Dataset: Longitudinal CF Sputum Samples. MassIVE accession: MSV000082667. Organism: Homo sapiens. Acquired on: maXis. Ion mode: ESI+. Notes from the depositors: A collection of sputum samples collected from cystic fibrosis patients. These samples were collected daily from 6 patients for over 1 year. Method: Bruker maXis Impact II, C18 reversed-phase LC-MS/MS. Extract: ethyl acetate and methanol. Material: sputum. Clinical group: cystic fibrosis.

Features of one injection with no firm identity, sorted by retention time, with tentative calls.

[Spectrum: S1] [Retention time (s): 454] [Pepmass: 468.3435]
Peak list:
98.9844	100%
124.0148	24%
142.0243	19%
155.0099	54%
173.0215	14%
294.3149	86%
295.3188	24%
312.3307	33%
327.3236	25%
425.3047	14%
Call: A weak lead: LPE O-18:0, C23H50NO6P, [M+H]+. A better scan would help confirm this.
Peak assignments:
98.9844: H4O4P+
124.0148: C2H7NO3P+
155.0099: C3H8O5P+
294.3149: C20H40N+
327.3236: C21H43O2+

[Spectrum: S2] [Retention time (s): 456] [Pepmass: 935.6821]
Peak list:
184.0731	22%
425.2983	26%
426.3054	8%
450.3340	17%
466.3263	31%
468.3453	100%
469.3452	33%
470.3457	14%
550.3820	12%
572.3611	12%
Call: Best ion formula, uncertain: C46H101N2O12P2+. A better scan would help confirm this.
Peak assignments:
425.2983: C23H41N2O5+
466.3263: C23H49NO6P+

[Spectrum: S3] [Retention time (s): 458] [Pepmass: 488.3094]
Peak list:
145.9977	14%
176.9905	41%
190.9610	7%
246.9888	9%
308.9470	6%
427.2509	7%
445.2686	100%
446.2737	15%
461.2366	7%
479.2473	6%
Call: Likely formula C23H48NO6P ([M+Na]+, ion C23H48NNaO6P+). Class: Glycerophospholipids.
Peak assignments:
145.9977: C2H6NNaO3P+
445.2686: C21H43NaO6P+ loss of C2H5N

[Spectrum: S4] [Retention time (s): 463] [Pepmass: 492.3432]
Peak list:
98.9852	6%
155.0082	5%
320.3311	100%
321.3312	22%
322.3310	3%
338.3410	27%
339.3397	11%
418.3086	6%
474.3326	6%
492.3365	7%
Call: Likely the lipid LPE O-20:2 (C25H50NO6P, [M+H]+).
Peak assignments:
320.3311: C22H42N+
338.3410: C22H44NO+
418.3086: C22H45NO4P+ loss of C3H6O2
474.3326: C25H49NO5P+ loss of H2O

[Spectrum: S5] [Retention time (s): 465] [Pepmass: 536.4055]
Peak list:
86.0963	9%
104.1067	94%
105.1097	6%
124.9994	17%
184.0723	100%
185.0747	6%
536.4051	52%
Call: A weak lead: LPC O-20:1, C28H58NO6P, [M+H]+.
Peak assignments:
86.0963: C5H12N+
104.1067: C5H14NO+
124.9994: C2H6O4P+
536.4051: C28H59NO6P+ (precursor)

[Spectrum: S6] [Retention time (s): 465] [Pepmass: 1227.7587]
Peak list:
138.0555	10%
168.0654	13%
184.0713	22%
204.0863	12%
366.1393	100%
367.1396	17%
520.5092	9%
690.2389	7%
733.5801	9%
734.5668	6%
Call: Tentatively CCCCCCCCCCCCCC=CC(O)C(COC1OC(CO)C(OC2OC(CO)C(OC3OC(CO)C(O)C(O)C3NC(C)=O)C(OC3OC(CO)C(O)C(O)C3O)C2O)C(O)C1O)NC(=O)CCCCCCCCCCCCCCC or a related isomer (C60H110N2O23, [M+H]+).
Peak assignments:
138.0555: C7H8NO2+
168.0654: C8H10NO3+
204.0863: C8H14NO5+
366.1393: C14H24NO10+
367.1396: C21H21NO5+•
733.5801: C41H81O10+

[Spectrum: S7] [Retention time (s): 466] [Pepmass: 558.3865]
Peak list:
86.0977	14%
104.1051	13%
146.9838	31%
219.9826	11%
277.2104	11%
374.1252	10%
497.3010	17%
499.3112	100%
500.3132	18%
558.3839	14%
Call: Best ion formula, uncertain: C28H58NNaO6P+. A better scan would help confirm this.

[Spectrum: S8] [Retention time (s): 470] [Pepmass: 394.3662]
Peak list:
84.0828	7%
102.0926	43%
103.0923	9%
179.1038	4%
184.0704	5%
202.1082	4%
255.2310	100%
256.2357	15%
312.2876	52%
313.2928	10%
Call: Best ion formula, uncertain: C25H48NO2+. This ion alone may not settle the call.
Peak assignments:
255.2310: C16H31O2+
312.2876: C19H38NO2+ loss of C6H10

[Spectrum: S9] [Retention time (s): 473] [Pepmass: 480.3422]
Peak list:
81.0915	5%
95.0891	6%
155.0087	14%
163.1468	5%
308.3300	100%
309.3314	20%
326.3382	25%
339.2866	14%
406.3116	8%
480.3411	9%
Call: A weak lead: LPE O-19:1, C24H50NO6P, [M+H]+.
Peak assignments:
163.1468: C12H19+
308.3300: C21H42N+
480.3411: C24H51NO6P+ (precursor)

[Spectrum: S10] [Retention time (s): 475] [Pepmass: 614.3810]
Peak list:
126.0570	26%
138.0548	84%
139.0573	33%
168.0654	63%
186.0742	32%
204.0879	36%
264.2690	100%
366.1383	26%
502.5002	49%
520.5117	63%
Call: Small ions: 168.0654 C8H10NO3+, 138.0548 C7H8NO2+.

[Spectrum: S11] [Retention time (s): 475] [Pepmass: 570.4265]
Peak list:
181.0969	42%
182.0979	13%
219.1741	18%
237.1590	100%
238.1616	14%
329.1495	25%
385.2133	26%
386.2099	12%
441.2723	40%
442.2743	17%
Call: Best ion formula, uncertain: C34H56N3O4+. This ion alone may not settle the call.
Peak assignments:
181.0969: C9H13N2O2+
219.1741: C15H23O+
237.1590: C13H21N2O2+
329.1495: C18H21N2O4+
441.2723: C26H37N2O4+

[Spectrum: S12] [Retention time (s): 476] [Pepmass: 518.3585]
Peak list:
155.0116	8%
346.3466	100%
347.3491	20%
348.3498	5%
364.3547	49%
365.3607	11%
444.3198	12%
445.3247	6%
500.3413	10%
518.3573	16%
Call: Best ion formula, uncertain: C27H53NO6P+. A better scan would help confirm this.
Peak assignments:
346.3466: C24H44N+
518.3573: C27H53NO6P+ (precursor)

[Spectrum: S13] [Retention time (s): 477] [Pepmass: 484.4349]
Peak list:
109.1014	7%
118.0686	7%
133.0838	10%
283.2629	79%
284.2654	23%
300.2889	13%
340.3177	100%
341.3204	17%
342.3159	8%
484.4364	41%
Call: Best ion formula, uncertain: C29H58NO4+.

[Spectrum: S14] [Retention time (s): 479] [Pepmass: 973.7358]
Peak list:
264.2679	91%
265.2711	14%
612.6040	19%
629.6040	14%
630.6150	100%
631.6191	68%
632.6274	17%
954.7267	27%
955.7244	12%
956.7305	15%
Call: Lipid Hex2Cer 42:2;O2 (C54H101NO13, [M+H]+); chains and positions are not fixed. What was isolated is the M+1 isotope of that ion.

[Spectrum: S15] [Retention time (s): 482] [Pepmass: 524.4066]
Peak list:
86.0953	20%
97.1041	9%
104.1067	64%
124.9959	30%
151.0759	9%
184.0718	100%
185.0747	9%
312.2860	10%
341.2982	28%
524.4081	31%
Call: Likely formula C27H58NO6P ([M+H]+, ion C27H59NO6P+).

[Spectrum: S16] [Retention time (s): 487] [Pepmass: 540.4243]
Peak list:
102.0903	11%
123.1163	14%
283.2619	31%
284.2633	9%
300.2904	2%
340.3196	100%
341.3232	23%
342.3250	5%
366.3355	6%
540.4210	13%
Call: Likely formula C31H57NO6 ([M+H]+, ion C31H58NO6+). Class: Fatty Acyls.
Peak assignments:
102.0903: C5H12NO+
123.1163: C9H15+
283.2619: C18H35O2+
340.3196: C21H42NO2+
366.3355: C23H44NO2+
540.4210: C31H58NO6+ (precursor)
Structure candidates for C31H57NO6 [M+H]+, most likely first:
CCCCCCCCCCCCCCCC(=O)OCCN1C(C)(C)CC(OC(=O)CCC(=O)O)CC1(C)C (in silico), p=23%
other, p=77%

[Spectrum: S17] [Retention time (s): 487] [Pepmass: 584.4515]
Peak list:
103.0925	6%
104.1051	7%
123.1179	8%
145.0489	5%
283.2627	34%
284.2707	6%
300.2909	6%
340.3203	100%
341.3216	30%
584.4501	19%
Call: Likely formula C33H61NO7 ([M+H]+, ion C33H62NO7+). Class: Fatty Acyls. A better scan would help confirm this.
Peak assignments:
145.0489: C6H9O4+
283.2627: C18H35O2+
340.3203: C21H42NO2+
584.4501: C33H62NO7+ (precursor)
Structure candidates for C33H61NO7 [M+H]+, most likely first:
CCCCCCCCCCCCCCCC(=O)OCCN1C(C)(C)CC(OC(=O)CCC(=O)OCCO)CC1(C)C (in silico), p=17%
other, p=83%

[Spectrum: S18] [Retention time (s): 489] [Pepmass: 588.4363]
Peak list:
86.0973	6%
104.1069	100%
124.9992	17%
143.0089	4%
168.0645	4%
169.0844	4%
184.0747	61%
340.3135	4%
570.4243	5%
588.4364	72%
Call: Likely formula C32H64NO7P ([M+H-H2O]+, ion C32H63NO6P+). Class: Glycerophospholipids.
Peak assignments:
104.1069: C5H14NO+
124.9992: C2H6O4P+
570.4243: C32H61NO5P+ loss of H2O
588.4364: C32H63NO6P+ (precursor)

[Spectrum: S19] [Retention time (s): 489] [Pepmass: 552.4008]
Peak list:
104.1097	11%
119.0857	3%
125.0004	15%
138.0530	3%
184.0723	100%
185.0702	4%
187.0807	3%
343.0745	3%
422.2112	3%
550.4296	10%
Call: A weak lead: LPC 20:0, C28H58NO7P, [M+H]+. A better scan would help confirm this.
Peak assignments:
125.0004: C2H6O4P+

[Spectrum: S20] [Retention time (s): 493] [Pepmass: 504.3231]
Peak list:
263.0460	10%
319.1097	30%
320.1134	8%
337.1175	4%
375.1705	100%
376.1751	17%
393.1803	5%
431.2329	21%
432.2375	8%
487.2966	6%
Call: [M+NH4]+ of C29H43O4P; best candidate, uncertain: CC(C)(C)c1cc2c(c(C(C)(C)C)c1)OP(=O)(O)Oc1c(cc(C(C)(C)C)cc1C(C)(C)C)C2.
Peak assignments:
263.0460: C13H12O4P+
319.1097: C17H20O4P+
375.1705: C21H28O4P+
431.2329: C25H36O4P+ loss of C4H11N
487.2966: C29H44O4P+ loss of NH3
Structure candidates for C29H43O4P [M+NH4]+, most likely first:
CC(C)(C)c1cc2c(c(C(C)(C)C)c1)OP(=O)(O)Oc1c(cc(C(C)(C)C)cc1C(C)(C)C)C2, p=61%
other, p=39%

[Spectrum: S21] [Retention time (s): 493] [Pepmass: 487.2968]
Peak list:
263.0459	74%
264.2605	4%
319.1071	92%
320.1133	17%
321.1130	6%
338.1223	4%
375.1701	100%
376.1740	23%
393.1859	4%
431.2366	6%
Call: Likely formula C29H43O4P ([M+H]+, ion C29H44O4P+).
Peak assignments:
263.0459: C13H12O4P+
319.1071: C17H20O4P+
375.1701: C21H28O4P+
Structure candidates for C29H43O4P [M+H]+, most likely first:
CC(C)(C)c1cc2c(c(C(C)(C)C)c1)OP(=O)(O)Oc1c(cc(C(C)(C)C)cc1C(C)(C)C)C2, p=49%
other, p=51%

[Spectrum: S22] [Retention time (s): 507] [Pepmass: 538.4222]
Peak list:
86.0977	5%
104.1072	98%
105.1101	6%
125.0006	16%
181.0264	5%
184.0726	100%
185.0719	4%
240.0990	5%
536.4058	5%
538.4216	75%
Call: A weak lead: LPC O-20:0, C28H60NO6P, [M+H]+.
Peak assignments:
104.1072: C5H14NO+
181.0264: C5H10O5P+
240.0990: C8H19NO5P+
538.4216: C28H61NO6P+ (precursor)

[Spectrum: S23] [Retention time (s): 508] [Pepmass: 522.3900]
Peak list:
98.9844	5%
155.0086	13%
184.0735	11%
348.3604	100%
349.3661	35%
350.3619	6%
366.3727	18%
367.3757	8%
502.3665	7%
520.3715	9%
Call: A weak lead: LPE O-22:1, C27H56NO6P, [M+H]+.
Peak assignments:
98.9844: H4O4P+
348.3604: C24H46N+
366.3727: C24H48NO+

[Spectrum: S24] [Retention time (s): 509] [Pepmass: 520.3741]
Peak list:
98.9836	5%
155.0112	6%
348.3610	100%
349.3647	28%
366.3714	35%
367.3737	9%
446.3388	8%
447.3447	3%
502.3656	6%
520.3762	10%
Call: Likely the lipid LPE O-22:2 (C27H54NO6P, [M+H]+).
Peak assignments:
98.9836: H4O4P+
348.3610: C24H46N+
366.3714: C24H48NO+
446.3388: C24H49NO4P+ loss of C3H6O2
502.3656: C27H53NO5P+ loss of H2O
520.3762: C27H55NO6P+ (precursor)

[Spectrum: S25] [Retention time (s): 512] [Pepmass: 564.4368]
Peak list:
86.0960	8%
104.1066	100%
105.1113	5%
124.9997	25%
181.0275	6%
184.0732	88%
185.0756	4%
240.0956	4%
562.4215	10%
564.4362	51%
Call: A weak lead: LPC O-22:1, C30H62NO6P, [M+H]+.
Peak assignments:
86.0960: C5H12N+
104.1066: C5H14NO+
124.9997: C2H6O4P+
564.4362: C30H63NO6P+ (precursor)

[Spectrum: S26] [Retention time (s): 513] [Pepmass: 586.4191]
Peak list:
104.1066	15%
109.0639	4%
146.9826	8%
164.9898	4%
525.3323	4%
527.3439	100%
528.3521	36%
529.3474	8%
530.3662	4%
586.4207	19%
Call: Likely the lipid LPC O-22:1 (C30H62NO6P, [M+Na]+).
Peak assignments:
104.1066: C5H14NO+
109.0639: C7H9O+
527.3439: C27H53NaO6P+ loss of C3H9N
586.4207: C30H62NNaO6P+ (precursor)

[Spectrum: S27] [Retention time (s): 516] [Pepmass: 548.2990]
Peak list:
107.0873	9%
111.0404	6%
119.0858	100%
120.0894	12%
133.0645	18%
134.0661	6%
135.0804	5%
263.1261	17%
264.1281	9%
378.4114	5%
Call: Best ion formula, uncertain: C34H38N5O2+. A better scan would help confirm this.
Peak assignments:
119.0858: C9H11+
133.0645: C9H9O+
135.0804: C9H11O+

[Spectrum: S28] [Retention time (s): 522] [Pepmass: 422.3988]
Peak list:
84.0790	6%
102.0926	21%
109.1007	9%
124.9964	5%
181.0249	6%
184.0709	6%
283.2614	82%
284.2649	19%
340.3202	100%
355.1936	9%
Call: Tentative formulas, best first: C27H52NO2+ (34% of fragment height). Small ions: 109.1007 C8H13+.

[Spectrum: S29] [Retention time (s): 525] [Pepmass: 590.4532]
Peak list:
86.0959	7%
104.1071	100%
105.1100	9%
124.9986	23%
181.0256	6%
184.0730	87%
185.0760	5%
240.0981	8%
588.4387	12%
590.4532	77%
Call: Likely formula C32H64NO6P ([M+H]+, ion C32H65NO6P+). Class: Glycerophospholipids.
Peak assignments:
86.0959: C5H12N+
104.1071: C5H14NO+
124.9986: C2H6O4P+
181.0256: C5H10O5P+
240.0981: C8H19NO5P+
590.4532: C32H65NO6P+ (precursor)

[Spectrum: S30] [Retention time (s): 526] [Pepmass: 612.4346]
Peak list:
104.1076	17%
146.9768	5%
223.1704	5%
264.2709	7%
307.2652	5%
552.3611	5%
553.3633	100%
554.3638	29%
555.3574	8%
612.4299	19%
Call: A weak lead: LPC O-24:2, C32H64NO6P, [M+Na]+. This ion alone may not settle the call.
Peak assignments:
104.1076: C5H14NO+
553.3633: C29H55NaO6P+ loss of C3H9N
612.4299: C32H64NNaO6P+ (precursor)

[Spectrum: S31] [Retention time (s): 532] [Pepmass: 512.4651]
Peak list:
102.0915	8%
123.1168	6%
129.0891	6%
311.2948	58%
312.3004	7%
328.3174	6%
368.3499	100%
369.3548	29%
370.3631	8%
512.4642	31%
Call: Best ion formula, uncertain: C31H62NO4+.
Peak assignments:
102.0915: C5H12NO+
123.1168: C9H15+
311.2948: C20H39O2+
368.3499: C23H46NO2+
512.4642: C31H62NO4+ (precursor)

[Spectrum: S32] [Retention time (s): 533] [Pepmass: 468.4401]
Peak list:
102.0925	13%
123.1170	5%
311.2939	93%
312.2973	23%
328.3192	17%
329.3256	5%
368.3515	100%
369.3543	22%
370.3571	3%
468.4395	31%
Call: Tentatively CCCCCCCCCCCCCCCCCC(=O)OCCN1C(C)(C)CC(O)CC1(C)C or a related isomer (C29H57NO3, [M+H]+).
Peak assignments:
123.1170: C9H15+
311.2939: C20H39O2+
328.3192: C20H42NO2+
368.3515: C23H46NO2+
468.4395: C29H58NO3+ (precursor)
Structure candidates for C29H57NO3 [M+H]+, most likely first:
CCCCCCCCCCCCCCCCCC(=O)OCCN1C(C)(C)CC(O)CC1(C)C, p=63%
other, p=37%

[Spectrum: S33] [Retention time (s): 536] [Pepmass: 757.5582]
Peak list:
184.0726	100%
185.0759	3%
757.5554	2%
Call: A weak lead: PC 34:3, C42H78NO8P, [M+H]+. What was isolated is the M+1 isotope of that ion.

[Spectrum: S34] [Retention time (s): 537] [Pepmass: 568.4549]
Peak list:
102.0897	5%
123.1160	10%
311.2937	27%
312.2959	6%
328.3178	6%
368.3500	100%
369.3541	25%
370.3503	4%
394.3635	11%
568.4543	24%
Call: Likely formula C33H61NO6 ([M+H]+, ion C33H62NO6+). A better scan would help confirm this.
Peak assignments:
123.1160: C9H15+
311.2937: C20H39O2+
368.3500: C23H46NO2+
568.4543: C33H62NO6+ (precursor)
Structure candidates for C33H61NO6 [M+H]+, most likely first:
CCCCCCCCCCCCCCCCCC(=O)OCCN1C(C)(C)CC(OC(=O)CCC(=O)O)CC1(C)C (in silico), p=18%
other, p=82%
